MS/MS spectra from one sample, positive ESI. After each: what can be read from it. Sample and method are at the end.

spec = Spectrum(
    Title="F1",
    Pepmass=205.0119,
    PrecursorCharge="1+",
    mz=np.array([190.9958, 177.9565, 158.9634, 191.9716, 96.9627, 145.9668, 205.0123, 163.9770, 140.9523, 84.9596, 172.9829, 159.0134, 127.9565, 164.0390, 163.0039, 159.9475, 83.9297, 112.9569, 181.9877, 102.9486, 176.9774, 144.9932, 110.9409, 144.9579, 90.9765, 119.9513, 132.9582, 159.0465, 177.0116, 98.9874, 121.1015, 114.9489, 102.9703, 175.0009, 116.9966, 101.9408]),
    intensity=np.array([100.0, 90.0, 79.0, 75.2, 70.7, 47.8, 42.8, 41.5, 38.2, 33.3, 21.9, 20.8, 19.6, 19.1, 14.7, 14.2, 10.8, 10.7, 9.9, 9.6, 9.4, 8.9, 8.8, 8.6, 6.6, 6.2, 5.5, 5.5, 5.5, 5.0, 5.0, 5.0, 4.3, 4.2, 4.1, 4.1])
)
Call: Reads as inorganic or metal-containing ion. Estimated probability 0.80. It comes off at 12.1 min.

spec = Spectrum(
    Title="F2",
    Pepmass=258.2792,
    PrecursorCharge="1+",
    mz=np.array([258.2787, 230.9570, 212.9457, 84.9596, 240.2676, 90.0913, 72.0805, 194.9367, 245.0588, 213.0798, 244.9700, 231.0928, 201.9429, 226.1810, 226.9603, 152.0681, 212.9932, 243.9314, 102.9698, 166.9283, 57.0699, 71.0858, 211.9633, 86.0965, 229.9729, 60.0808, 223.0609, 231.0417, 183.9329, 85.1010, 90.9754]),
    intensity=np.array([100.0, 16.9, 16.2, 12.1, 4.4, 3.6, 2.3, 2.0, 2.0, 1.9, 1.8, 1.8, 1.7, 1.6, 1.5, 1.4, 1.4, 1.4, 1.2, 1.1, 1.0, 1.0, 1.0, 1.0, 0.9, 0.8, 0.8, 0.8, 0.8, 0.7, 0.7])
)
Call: Ion formula probably C16H36NO+. This spectrum alone may not be enough to confirm it. It comes off at 12.5 min.

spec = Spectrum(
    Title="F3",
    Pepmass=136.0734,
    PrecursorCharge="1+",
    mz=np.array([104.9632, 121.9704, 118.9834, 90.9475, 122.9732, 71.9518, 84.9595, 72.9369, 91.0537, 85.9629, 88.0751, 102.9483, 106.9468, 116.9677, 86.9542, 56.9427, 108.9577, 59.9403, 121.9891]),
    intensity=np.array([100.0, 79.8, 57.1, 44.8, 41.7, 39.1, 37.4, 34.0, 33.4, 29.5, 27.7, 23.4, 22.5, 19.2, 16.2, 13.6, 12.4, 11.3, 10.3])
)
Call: Reads as inorganic or metal-containing ion. Estimated probability 0.80. It comes off at 12.1 min.

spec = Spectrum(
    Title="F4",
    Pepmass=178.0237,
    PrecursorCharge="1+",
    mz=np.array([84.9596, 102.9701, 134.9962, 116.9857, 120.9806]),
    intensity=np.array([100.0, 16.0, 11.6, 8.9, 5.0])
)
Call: Reads as inorganic or metal-containing ion. Estimated probability 0.80. It comes off at 11.1 min.

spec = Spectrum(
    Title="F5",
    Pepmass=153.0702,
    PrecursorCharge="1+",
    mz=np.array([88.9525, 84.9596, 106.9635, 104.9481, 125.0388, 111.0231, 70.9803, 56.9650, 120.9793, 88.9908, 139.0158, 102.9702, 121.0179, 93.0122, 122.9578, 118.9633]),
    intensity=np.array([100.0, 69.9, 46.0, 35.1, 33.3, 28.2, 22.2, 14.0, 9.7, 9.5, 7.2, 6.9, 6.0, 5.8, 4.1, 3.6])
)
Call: Precursor loses C2H4 to 125.0388, C3H6 to 111.0231. No confident formula. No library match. It comes off at 11.3 min.

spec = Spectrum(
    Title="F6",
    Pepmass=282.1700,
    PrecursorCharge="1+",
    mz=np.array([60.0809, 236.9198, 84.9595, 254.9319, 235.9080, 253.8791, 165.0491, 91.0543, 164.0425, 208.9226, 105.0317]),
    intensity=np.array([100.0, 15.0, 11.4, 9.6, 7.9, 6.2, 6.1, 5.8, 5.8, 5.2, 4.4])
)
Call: Candidate ion formulas, none certain: C15H24NO4+, score 0.34. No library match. It comes off at 11.3 min.

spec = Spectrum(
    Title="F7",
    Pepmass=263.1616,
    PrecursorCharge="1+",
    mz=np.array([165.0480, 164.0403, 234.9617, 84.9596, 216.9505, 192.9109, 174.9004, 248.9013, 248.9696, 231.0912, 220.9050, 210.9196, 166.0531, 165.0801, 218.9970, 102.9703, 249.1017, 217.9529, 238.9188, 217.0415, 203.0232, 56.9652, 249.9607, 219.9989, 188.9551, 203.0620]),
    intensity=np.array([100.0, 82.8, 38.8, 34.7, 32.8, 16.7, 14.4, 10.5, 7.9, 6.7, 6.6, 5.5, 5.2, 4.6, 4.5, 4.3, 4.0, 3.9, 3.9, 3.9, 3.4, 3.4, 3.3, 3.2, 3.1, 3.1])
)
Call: Ion formula probably C14H24NaO3+. This ion alone may not settle the call. It comes off at 11.7 min.

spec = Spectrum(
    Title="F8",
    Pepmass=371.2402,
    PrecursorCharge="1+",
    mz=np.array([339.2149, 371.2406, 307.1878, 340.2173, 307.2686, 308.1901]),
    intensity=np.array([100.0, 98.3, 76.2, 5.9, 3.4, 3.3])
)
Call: Ion formula probably C18H36NaO6+. It comes off at 12.9 min.

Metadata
Sample origin: Mus musculus
MS platform: Q Exactive HF
Study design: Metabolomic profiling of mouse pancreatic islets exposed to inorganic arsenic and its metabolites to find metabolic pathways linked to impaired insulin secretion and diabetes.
Material: pancreatic islets
Dataset: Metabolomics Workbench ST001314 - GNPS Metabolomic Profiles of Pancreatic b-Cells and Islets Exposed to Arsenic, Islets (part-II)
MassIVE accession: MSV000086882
